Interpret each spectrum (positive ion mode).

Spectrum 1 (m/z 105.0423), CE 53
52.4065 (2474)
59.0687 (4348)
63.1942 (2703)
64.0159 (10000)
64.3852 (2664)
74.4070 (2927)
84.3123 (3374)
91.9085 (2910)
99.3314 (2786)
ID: Tentative composition C4H6N2Na+. Some main peaks are unassigned, so the spectrum may be mixed. RT 32.0 min.

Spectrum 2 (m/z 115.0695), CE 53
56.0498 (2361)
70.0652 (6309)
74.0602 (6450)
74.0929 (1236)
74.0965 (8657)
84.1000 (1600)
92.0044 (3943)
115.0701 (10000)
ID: Composition C4H8N3O+; not identified further. What was isolated is the M+1 isotope of that ion. RT 32.0 min.

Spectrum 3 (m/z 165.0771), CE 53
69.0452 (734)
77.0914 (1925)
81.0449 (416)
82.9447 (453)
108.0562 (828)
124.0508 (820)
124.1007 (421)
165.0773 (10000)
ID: Assigned ions: 124.0508 C5H6N3O+, 108.0562 C5H6N3+, 81.0449 C4H5N2+, 69.0452 C3H5N2+. Tentative composition C7H9N4O+. RT 32.0 min.

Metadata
Acquired on: Thermo Q Exactive Orbitrap
Run details: run type: pooled QC; material: Duodenum; chromatography: HILIC; Merck SeQuant ZIC-HILIC (150 x 2.1 mm, 5 µm)
Dataset: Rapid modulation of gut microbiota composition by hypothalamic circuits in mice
